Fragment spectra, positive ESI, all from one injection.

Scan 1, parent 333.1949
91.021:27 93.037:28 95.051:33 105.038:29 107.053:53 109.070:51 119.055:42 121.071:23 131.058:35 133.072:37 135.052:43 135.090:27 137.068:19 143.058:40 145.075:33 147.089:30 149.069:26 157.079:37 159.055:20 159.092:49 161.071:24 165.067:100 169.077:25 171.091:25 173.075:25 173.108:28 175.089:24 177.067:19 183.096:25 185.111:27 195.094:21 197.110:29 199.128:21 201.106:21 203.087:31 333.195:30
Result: Small ions: 173.108 C11H13N2+, 171.091 C11H11N2+, 159.092 C10H11N2+. Often a marker: 159.092 (tryptophan immonium); isomers are possible. No formula scored well. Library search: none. Elutes at 290 s.

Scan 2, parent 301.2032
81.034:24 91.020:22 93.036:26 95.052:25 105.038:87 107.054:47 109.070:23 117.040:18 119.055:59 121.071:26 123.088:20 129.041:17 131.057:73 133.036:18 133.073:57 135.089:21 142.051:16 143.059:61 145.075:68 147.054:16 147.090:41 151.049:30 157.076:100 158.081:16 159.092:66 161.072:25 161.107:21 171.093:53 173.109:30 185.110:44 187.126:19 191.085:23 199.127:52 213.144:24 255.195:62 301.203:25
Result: Small ions: 161.107 C10H13N2+, 159.092 C10H11N2+, 157.076 C10H9N2+, 81.034 C5H5O+. Often a marker: 159.092 (tryptophan immonium); isomers are possible. No formula scored well. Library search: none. Elutes at 292 s.

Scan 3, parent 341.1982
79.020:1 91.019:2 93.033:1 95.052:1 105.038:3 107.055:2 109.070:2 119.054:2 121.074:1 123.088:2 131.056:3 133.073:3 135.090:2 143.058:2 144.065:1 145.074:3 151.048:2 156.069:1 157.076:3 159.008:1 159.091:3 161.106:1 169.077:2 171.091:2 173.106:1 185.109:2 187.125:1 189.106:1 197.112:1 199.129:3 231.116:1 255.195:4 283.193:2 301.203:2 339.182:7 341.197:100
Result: Small ions: 171.091 C11H11N2+, 169.077 C11H9N2+, 157.076 C10H9N2+, 93.033 C6H5O+. No formula scored well. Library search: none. Elutes at 292 s.

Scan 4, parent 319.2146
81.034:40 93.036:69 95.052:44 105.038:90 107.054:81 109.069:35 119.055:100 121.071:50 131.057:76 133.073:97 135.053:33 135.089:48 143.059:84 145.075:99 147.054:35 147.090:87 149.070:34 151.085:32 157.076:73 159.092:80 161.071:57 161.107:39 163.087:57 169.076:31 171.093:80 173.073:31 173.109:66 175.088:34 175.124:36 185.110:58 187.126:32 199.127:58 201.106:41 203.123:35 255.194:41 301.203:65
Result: Neutral losses: H2O to 301.203. Small ions: 161.107 C10H13N2+, 159.092 C10H11N2+, 157.076 C10H9N2+. Often a marker: 159.092 (tryptophan immonium); isomers are possible. No formula scored well. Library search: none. Elutes at 292 s.

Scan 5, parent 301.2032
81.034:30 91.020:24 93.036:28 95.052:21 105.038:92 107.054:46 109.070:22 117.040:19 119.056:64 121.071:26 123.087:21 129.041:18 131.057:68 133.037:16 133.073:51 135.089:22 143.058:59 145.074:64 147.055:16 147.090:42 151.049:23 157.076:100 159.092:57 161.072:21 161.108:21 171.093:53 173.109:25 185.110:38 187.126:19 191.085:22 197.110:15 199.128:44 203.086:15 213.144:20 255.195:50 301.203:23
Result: Small ions: 161.108 C10H13N2+, 159.092 C10H11N2+, 157.076 C10H9N2+, 81.034 C5H5O+. Often a marker: 159.092 (tryptophan immonium); isomers are possible. No formula scored well. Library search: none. Elutes at 293 s.

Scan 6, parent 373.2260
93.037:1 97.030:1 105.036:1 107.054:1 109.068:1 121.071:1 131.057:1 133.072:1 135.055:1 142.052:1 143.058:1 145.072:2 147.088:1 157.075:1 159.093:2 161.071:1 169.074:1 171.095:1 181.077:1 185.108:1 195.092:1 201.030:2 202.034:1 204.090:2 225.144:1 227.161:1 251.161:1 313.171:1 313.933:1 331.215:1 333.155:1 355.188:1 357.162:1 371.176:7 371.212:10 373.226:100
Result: Small ions: 161.071 C9H9N2O+, 135.055 C7H7N2O+. No formula scored well. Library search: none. Elutes at 294 s.

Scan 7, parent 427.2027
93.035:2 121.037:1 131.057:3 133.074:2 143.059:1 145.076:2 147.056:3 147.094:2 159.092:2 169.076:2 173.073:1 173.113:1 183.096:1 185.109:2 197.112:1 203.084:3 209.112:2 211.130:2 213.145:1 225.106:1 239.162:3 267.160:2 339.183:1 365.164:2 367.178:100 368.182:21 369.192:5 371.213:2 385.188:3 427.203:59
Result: Ion formula probably C24H28FN2O4+. This scan alone may not settle the call. Estimated probability 0.78. Elutes at 294 s.
Fragment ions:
  427.203 C24H28FN2O4+ precursor
  367.178 C22H25NO4+•

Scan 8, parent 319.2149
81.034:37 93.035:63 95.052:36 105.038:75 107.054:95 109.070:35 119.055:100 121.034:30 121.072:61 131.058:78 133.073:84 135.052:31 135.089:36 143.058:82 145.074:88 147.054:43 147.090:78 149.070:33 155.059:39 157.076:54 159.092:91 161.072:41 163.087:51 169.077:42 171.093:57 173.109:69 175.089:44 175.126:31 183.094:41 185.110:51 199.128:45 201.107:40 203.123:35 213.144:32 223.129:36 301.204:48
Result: Neutral losses: H2O to 301.204. Small ions: 159.092 C10H11N2+, 157.076 C10H9N2+. Often a marker: 159.092 (tryptophan immonium); isomers are possible. No formula scored well. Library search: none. Elutes at 295 s.

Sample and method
Species: Sarcophyton glaucum
MS platform: maXis
Setting: Wonder Channel
Strain: S. glaucum clade F
Latitude and longitude as deposited: 7.18 N, 134.36 E
Extract: dichloromethane-methanol (1:1)
Material: soft coral crude extract
Method: C18 reverse phase, ESI positive, maXis
Study: Sarcophyton coral samples from Palau
Accession: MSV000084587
